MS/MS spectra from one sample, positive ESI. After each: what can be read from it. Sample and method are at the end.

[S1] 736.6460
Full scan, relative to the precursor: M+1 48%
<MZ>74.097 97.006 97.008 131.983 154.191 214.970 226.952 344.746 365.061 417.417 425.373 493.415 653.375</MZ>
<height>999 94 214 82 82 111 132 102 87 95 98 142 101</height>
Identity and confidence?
Ion formula probably C45H86NO6+. RT = 14.8 min Energy setting: 27.5.
Annotated peaks: m/z 493.415 C30H55NO4+•

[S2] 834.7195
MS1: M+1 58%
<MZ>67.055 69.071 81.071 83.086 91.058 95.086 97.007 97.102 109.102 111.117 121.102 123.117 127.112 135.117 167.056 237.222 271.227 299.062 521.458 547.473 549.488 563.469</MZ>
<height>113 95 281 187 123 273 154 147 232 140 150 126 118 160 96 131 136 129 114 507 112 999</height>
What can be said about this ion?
Ion formula probably C51H96NO7+. RT = 14.8 min Energy setting: 27.5.
Annotated peaks: m/z 67.055 C5H7+; m/z 69.071 C5H9+; m/z 81.071 C6H9+; m/z 83.086 C6H11+; m/z 95.086 C7H11+; m/z 97.102 C7H13+; m/z 109.102 C8H13+; m/z 111.117 C8H15+; m/z 121.102 C9H13+; m/z 123.117 C9H15+; m/z 127.112 C8H15O+; m/z 135.117 C10H15+; m/z 167.056 C5H11O6+; m/z 237.222 C16H29O+; m/z 271.227 C16H31O3+; m/z 521.458 C33H61O4+; m/z 547.473 C35H63O4+; m/z 549.488 C35H65O4+; m/z 563.469 C35H63O5+

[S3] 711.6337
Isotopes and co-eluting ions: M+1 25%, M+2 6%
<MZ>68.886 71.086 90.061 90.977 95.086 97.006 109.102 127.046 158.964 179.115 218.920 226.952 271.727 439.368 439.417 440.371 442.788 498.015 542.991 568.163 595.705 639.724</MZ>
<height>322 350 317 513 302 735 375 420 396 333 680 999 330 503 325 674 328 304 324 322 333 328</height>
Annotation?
Ion formula probably C43H84NO6+. The selected precursor is its M+1 isotope peak. RT = 14.9 min Energy setting: 27.5.

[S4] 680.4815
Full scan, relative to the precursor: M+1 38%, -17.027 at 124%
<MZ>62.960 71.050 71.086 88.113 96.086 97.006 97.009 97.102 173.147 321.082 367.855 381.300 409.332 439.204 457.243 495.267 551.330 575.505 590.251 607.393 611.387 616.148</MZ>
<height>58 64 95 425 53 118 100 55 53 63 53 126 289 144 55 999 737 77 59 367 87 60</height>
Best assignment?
Ion formula probably C42H67NO4P+. RT = 15.0 min Energy setting: 27.5.
Annotated peaks: m/z 71.050 C4H7O+; m/z 71.086 C5H11+; m/z 97.006 CH6O3P+; m/z 97.102 C7H13+; m/z 439.204 C26H32O4P+; m/z 495.267 C30H40O4P+; m/z 551.330 C34H48O4P+; m/z 607.393 C38H56O4P+

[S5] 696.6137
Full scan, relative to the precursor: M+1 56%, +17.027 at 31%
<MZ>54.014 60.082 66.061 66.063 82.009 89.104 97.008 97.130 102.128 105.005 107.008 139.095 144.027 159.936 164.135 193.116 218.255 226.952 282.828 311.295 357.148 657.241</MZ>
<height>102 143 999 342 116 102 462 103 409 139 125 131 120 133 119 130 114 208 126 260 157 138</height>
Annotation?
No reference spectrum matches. No formula scored well. Fragments with one fitting formula: 102.128 C6H16N+, 60.082 C3H10N+. RT = 15.0 min Energy setting: 27.5.

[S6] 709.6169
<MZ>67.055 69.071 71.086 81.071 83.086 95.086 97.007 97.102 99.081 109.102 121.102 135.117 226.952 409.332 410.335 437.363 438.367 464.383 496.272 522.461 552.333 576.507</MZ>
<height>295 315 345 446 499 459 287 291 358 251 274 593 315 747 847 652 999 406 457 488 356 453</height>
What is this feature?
The ion is C43H82NO6+. Likely class: Glycerolipids. The selected precursor is its M+1 isotope peak. RT = 15.1 min Energy setting: 27.5.

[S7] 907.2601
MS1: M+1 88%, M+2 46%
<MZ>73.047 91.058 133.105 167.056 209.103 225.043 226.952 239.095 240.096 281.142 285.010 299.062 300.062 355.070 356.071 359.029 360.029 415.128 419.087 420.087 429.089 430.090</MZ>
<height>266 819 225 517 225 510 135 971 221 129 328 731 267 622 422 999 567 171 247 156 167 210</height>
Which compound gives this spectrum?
Likely siloxane background ion. RT = 15.1 min Energy setting: 27.5.

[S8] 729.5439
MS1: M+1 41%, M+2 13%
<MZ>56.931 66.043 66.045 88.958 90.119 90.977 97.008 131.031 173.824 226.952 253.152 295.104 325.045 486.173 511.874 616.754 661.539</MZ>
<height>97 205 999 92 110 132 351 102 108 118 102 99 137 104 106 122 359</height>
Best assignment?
The ion is C43H78KO6+. This ion alone may not settle the call. Much of the strong signal is not assigned to this ion. RT = 15.2 min Energy setting: 27.5.

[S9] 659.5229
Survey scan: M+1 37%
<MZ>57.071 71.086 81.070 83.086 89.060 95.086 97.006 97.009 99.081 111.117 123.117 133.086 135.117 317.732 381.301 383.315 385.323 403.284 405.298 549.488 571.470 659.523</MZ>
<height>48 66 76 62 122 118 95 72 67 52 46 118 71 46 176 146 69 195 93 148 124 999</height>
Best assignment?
Ion formula probably C39H72NaO6+. RT = 15.2 min Energy setting: 27.5.
Annotated peaks: m/z 57.071 C4H9+; m/z 71.086 C5H11+; m/z 81.070 C6H9+; m/z 83.086 C6H11+; m/z 95.086 C7H11+; m/z 99.081 C6H11O+; m/z 111.117 C8H15+; m/z 123.117 C9H15+; m/z 135.117 C10H15+; m/z 381.301 C23H41O4+; m/z 383.315 C21H44NaO4+; m/z 403.284 C23H40NaO4+; m/z 405.298 C23H42NaO4+; m/z 571.470 C35H64NaO4+; m/z 659.523 C39H72NaO6+ (precursor)

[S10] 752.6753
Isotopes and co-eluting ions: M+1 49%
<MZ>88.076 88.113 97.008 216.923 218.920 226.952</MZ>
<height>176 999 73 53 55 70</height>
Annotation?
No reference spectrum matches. Ranked ion formulas (unconfirmed): C46H90NO6+ (score 0.26, explains 34%). Fragments with one fitting formula: 88.113 C5H14N+, 88.076 C4H10NO+. RT = 15.3 min Energy setting: 27.5.

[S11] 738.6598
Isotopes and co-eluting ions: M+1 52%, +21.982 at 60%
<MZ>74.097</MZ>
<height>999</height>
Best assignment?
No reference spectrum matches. Ranked ion formulas (unconfirmed): C45H88NO6+ (score 0.55, explains 46%). Fragments with one fitting formula: 74.097 C4H12N+. RT = 15.3 min Energy setting: 27.5.

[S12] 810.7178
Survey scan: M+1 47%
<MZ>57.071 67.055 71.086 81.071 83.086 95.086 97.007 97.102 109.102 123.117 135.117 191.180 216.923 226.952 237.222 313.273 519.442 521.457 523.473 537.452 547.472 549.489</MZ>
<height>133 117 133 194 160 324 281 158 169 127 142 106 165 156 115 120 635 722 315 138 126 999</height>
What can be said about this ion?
Ion C49H96NO7+, likely [M+NH4]+ of C49H92O7; structure open. Likely class: Glycerolipids. RT = 15.3 min Energy setting: 27.5.
Annotated peaks: m/z 57.071 C4H9+; m/z 67.055 C5H7+; m/z 71.086 C5H11+; m/z 81.071 C6H9+; m/z 83.086 C6H11+; m/z 95.086 C7H11+; m/z 97.102 C7H13+; m/z 109.102 C8H13+; m/z 123.117 C9H15+; m/z 135.117 C10H15+; m/z 191.180 C14H23+; m/z 237.222 C16H29O+; m/z 521.457 C33H61O4+; m/z 523.473 C33H63O4+; m/z 537.452 C33H61O5+; m/z 549.489 C35H65O4+

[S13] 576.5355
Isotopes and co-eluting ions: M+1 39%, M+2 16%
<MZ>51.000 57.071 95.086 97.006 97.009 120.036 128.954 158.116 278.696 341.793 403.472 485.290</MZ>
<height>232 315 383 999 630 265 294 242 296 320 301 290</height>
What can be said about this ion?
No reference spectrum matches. No formula scored well. Fragments with one fitting formula: 95.086 C7H11+, 57.071 C4H9+. RT = 15.3 min Energy setting: 27.5.

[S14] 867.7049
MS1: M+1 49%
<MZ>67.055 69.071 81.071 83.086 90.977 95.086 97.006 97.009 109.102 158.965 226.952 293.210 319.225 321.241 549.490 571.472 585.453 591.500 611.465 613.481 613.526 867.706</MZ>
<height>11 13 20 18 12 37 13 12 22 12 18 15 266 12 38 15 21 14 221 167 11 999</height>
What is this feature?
Ion formula probably C53H96NaO7+. RT = 15.4 min Energy setting: 27.5.
Annotated peaks: m/z 67.055 C5H7+; m/z 69.071 C5H9+; m/z 81.071 C6H9+; m/z 83.086 C6H11+; m/z 95.086 C7H11+; m/z 109.102 C8H13+; m/z 293.210 C16H30NaO3+; m/z 319.225 C18H32NaO3+; m/z 321.241 C18H34NaO3+; m/z 549.490 C35H65O4+; m/z 571.472 C35H64NaO4+; m/z 611.465 C37H64NaO5+; m/z 613.481 C37H66NaO5+; m/z 867.706 C53H96NaO7+ (precursor)

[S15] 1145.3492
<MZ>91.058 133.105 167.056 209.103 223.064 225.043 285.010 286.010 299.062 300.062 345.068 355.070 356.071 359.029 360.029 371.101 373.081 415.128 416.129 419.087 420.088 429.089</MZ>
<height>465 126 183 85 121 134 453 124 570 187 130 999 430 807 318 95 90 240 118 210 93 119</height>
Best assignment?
Likely siloxane background ion. RT = 15.5 min Energy setting: 27.5.

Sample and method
Source: Homo sapiens
Instrument: Thermo Q Exactive Orbitrap
Study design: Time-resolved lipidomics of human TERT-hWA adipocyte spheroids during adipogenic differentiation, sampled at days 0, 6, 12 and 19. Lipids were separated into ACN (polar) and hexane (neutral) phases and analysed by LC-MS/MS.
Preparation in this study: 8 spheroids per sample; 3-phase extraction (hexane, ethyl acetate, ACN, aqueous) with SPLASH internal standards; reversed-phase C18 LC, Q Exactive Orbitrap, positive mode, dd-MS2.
Treatment: adipogenic differentiation cocktail
Material: Adipocyte spheroids
Extract: hexane phase
Time: day 19
Strain: TERT-hWA
Method: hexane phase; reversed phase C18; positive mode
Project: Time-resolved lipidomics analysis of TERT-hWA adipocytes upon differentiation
